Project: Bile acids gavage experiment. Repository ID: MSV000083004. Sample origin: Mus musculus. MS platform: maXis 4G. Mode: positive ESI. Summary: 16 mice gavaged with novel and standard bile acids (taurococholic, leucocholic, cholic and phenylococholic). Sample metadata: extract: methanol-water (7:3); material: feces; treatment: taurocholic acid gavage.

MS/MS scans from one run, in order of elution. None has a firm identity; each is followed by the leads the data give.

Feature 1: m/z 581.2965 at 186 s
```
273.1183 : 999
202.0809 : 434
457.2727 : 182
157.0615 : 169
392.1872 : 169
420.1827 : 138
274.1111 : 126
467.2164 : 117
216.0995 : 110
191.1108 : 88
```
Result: Unknown.

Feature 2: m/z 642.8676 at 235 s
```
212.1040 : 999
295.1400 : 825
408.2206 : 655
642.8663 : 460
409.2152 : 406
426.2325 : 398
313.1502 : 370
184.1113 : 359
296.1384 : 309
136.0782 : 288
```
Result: Unknown.

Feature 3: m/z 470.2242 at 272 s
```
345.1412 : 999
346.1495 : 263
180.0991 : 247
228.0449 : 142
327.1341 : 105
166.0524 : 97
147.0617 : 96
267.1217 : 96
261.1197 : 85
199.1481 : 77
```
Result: No annotation.

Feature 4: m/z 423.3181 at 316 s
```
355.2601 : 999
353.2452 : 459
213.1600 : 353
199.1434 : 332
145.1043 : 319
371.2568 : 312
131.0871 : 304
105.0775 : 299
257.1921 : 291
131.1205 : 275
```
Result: Best ion formula, uncertain: C24H43N2O4+.
Peaks: 199.1434 C10H19N2O2+; 213.1600 C11H21N2O2+; 353.2452 C19H33N2O4+ (C5H10 lost); 355.2601 C19H35N2O4+ (C5H8 lost)

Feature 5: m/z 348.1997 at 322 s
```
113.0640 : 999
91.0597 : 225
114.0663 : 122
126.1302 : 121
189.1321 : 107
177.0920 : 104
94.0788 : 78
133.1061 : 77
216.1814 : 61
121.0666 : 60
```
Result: Best ion formula, uncertain: C16H30NO7+. Some main peaks are unassigned, so the spectrum may be mixed.

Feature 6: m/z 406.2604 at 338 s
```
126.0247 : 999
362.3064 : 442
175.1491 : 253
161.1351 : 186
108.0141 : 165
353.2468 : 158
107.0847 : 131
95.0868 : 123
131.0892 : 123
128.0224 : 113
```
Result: Ion formula C20H40NO5S+; adduct and structure open. Some main peaks are unassigned, so the spectrum may be mixed.

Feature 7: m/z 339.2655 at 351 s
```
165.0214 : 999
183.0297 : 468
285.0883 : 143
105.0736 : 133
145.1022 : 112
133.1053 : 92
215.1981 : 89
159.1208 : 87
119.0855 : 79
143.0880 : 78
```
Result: By mass alone: 145.1022 C11H13+, 119.0855 C9H11+.

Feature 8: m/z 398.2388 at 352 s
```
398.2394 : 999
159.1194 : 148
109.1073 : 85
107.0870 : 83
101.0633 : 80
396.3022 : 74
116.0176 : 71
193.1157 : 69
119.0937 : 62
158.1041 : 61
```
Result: Ion formula C21H33N3NaO3+; adduct and structure open. Another ion of the same compound would help confirm this.

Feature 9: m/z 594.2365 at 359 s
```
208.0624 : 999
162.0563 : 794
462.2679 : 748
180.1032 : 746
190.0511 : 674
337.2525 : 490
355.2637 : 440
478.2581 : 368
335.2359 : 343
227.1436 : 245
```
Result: Best ion formula, uncertain: C26H44NO10S2+. The call may need more than this one scan.
Peaks: 162.0563 C9H8NO2+; 180.1032 C10H14NO2+; 190.0511 C10H8NO3+; 227.1436 C16H19O+; 335.2359 C24H31O+; 337.2525 C24H33O+; 355.2637 C24H35O2+

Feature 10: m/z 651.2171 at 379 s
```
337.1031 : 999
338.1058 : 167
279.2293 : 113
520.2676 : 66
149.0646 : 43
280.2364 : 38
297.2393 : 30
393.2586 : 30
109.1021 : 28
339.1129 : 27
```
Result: Best ion formula, uncertain: C36H36NaO10+.

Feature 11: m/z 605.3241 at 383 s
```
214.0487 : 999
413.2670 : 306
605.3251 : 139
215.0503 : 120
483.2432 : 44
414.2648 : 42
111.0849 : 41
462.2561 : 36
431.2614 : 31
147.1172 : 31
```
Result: Best ion formula, uncertain: C34H47NNaO7+. What was isolated is the M+1 isotope of that ion.

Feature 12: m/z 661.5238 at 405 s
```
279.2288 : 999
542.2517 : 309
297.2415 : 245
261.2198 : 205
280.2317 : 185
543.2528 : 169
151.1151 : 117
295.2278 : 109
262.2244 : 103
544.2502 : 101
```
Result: No confident match or formula.

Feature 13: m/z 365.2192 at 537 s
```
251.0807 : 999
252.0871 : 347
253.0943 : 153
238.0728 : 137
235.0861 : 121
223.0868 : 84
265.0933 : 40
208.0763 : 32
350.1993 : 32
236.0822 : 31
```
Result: [M+H]+ of C23H28N2O2; a weak lead is 1-(methylamino)-4-(octylamino)anthracene-9,10-dione, CCCCCCCCNc1ccc(NC)c2c1C(=O)c1ccccc1C2=O or something close to it. Likely class: Anthracenes.
Peaks: 223.0868 C14H11N2O+ (C9H18O lost); 235.0861 C15H11N2O+ (C8H18O lost); 238.0728 C14H10N2O2+•; 251.0807 C15H11N2O2+ (C8H18 lost)
Candidates for C23H28N2O2 [M+H]+, with the chance of each: 1-(methylamino)-4-(octylamino)anthracene-9,10-dione, CCCCCCCCNc1ccc(NC)c2c1C(=O)c1ccccc1C2=O (0.35); 1-(2-ethylhexylamino)-4-(methylamino)anthracene-9,10-dione, CCCCC(CC)CNc1ccc(NC)c2c1C(=O)c1ccccc1C2=O (0.20); other (0.45)

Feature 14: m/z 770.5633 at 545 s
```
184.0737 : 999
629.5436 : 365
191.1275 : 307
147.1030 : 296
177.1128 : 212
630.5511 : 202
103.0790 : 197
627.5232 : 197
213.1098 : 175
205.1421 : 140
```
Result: Best ion formula, uncertain: C43H81NO8P+. Likely class: Glycerophospholipids.
Peaks: 147.1030 C7H15O3+; 184.0737 C5H15NO4P+; 191.1275 C9H19O4+

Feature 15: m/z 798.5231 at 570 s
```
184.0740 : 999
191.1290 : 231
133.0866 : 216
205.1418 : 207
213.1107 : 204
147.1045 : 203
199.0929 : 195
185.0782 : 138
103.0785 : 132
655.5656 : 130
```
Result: Best ion formula, uncertain: C43H77NO10P+. Likely class: Glycerophospholipids.
Peaks: 147.1045 C10H13N+•; 184.0740 C5H15NO4P+; 191.1290 C9H19O4+

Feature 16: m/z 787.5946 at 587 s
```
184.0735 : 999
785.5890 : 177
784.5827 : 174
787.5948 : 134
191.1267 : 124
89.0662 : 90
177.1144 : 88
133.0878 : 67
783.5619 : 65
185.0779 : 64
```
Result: Best ion formula, uncertain: C43H84N2O8P+. Another ion of the same compound would help confirm this.
Peaks: 184.0735 C5H15NO4P+; 191.1267 C9H19O4+

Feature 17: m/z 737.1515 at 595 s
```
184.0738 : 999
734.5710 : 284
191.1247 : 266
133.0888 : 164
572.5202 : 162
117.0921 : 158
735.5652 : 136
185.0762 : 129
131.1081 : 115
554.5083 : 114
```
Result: By mass alone: 131.1081 C7H15O2+, 117.0921 C6H13O2+.

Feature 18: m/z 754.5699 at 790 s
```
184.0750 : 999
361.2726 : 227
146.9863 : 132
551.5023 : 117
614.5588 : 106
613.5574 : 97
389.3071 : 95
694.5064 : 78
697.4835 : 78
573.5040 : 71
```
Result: Best ion formula, uncertain: C43H81NO7P+. Likely class: Glycerophospholipids.
Peaks: 361.2726 C23H37O3+; 389.3071 C25H41O3+; 551.5023 C35H67O4+; 613.5574 C41H73O3+ (C2H8NO4P lost)
